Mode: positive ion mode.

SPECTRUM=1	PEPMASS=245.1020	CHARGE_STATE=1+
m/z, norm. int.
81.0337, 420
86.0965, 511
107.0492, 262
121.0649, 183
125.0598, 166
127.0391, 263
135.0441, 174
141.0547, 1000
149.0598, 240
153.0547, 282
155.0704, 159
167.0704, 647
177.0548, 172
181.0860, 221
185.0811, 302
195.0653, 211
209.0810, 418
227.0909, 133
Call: Losses from the precursor: H2O to 227.0909, 2 H2O to 209.0810, C2H4O2 to 185.0811, CH2O2 + H2O to 181.0860. Low-mass fragments fit 167.0704 C9H11O3+, 155.0704 C8H11O3+, 153.0547 C8H9O3+, 141.0547 C7H9O3+, 127.0391 C6H7O3+, 125.0598 C7H9O2+, 121.0649 C8H9O+, 107.0492 C7H7O+, 86.0965 C5H12N+, 81.0337 C5H5O+. Possible markers: 86.0965 (leucine or isoleucine immonium). RT 222 s.

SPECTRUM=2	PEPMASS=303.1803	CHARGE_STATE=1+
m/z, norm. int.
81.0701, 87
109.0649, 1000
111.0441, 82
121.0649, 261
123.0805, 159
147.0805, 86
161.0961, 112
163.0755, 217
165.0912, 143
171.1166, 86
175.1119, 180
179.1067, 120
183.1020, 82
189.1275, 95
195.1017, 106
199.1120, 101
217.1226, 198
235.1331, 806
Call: Likely formula C15H26O6 ([M+H]+, ion C15H27O6+). RT 310 s.
Peak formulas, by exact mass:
m/z 81.0701 C6H9+
m/z 109.0649 C7H9O+ (loss of C8H18O5)
m/z 111.0441 C6H7O2+ (loss of C9H20O4)
m/z 121.0649 C8H9O+ (loss of C7H18O5)
m/z 123.0805 C8H11O+ (loss of C7H16O5)
m/z 147.0805 C10H11O+ (loss of C5H16O5)
m/z 161.0961 C11H13O+ (loss of C4H14O5)
m/z 163.0755 C10H11O2+ (loss of C5H16O4)
m/z 165.0912 C10H13O2+ (loss of C5H14O4)
m/z 171.1166 C13H15+ (loss of C2H12O6)
m/z 175.1119 C12H15O+ (loss of C3H12O5)
m/z 183.1020 C10H15O3+ (loss of C5H12O3)
m/z 189.1275 C13H17O+ (loss of C2H10O5)
m/z 199.1120 C14H15O+ (loss of CH12O5)
m/z 217.1226 C14H17O2+ (loss of CH10O4)
m/z 235.1331 C14H19O3+ (loss of CH8O3)

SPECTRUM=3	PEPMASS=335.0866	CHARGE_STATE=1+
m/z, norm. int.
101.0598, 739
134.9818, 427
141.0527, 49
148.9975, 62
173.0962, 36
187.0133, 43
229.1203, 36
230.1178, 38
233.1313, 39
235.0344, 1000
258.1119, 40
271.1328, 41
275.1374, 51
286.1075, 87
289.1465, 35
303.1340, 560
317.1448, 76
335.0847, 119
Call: Tentative composition C11H21NaO8P+. RT 276 s.
Peak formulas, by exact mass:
m/z 101.0598 C5H9O2+
m/z 134.9818 CH5NaO4P+
m/z 141.0527 C5H10NaO3+ (loss of C6H11O5P)
m/z 148.9975 C2H7NaO4P+ (loss of C9H14O4)
m/z 187.0133 C5H9NaO4P+ (loss of C6H12O4)
m/z 235.0344 C6H13NaO6P+ (loss of C5H8O2)
m/z 335.0847 C11H21NaO8P+ precursor

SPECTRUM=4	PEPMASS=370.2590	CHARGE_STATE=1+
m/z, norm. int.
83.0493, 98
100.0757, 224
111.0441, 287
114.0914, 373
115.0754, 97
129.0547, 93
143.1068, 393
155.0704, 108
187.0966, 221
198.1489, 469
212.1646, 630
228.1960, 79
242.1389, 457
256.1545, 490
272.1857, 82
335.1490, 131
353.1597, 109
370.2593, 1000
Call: Tentative composition C20H36NO5+. RT 401 s.
Peak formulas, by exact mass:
m/z 83.0493 C5H7O+
m/z 100.0757 C5H10NO+
m/z 111.0441 C6H7O2+
m/z 114.0914 C6H12NO+
m/z 115.0754 C6H11O2+
m/z 129.0547 C6H9O3+
m/z 143.1068 C8H15O2+
m/z 155.0704 C8H11O3+
m/z 187.0966 C9H15O4+ (loss of C11H21NO)
m/z 198.1489 C11H20NO2+ (loss of C9H16O3)
m/z 212.1646 C12H22NO2+ (loss of C8H14O3)
m/z 228.1960 C13H26NO2+ (loss of C7H10O3)
m/z 242.1389 C12H20NO4+ (loss of C8H16O)
m/z 256.1545 C13H22NO4+ (loss of C7H14O)
m/z 272.1857 C14H26NO4+ (loss of C6H10O)
m/z 370.2593 C20H36NO5+ precursor

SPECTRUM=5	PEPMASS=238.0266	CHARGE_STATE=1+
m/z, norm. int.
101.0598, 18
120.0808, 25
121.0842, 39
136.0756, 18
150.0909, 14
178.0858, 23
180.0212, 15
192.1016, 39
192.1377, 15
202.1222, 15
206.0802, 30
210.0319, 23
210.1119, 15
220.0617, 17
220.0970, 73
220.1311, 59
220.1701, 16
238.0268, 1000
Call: Losses from the precursor: CO to 210.0319. RT 174 s.

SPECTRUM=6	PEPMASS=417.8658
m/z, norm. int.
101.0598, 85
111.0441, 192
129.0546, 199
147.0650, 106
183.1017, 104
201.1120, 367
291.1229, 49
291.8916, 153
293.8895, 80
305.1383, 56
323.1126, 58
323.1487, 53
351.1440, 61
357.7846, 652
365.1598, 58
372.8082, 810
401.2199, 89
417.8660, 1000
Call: Losses from the precursor: C2H7N to 372.8082. Low-mass fragments fit 147.0650 C6H11O4+, 129.0546 C6H9O3+, 111.0441 C6H7O2+, 101.0598 C5H9O2+. RT 373 s.

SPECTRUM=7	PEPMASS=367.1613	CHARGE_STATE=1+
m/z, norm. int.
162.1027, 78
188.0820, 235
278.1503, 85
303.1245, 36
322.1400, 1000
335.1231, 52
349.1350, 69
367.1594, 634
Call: Tentative composition C16H23N4O6+. RT 261 s.
Peak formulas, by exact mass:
m/z 162.1027 C9H12N3+
m/z 188.0820 C10H10N3O+ (loss of C6H13NO5)
m/z 278.1503 C14H20N3O3+ (loss of C2H3NO3)
m/z 322.1400 C15H20N3O5+ (loss of CH3NO)
m/z 367.1594 C16H23N4O6+ precursor

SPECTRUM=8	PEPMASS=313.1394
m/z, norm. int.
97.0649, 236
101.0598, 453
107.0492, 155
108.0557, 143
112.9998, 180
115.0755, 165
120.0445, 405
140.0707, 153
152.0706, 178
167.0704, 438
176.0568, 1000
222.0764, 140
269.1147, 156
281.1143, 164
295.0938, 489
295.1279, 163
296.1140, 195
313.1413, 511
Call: Tentative composition C14H21N2O6+. RT 211 s.
Peak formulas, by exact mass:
m/z 97.0649 C6H9O+
m/z 101.0598 C5H9O2+
m/z 107.0492 C7H7O+
m/z 115.0755 C6H11O2+ (loss of C8H10N2O4)
m/z 120.0445 C7H6NO+ (loss of C7H15NO5)
m/z 140.0707 C7H10NO2+ (loss of C7H11NO4)
m/z 152.0706 C8H10NO2+ (loss of C6H11NO4)
m/z 167.0704 C9H11O3+ (loss of C5H10N2O3)
m/z 222.0764 C11H12NO4+ (loss of C3H9NO2)
m/z 281.1143 C13H17N2O5+ (loss of CH4O)
m/z 296.1140 C14H18NO6+ (loss of NH3)
m/z 313.1413 C14H21N2O6+ precursor

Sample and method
Source given for the study: environmental samples
MS platform: Q Exactive
Study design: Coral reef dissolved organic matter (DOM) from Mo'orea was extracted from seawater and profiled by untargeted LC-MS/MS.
Method: Q Exactive LC-MS/MS, PPL extract
Setting: coral reef, Mo'orea
Material: seawater DOM (PPL extract)
Project: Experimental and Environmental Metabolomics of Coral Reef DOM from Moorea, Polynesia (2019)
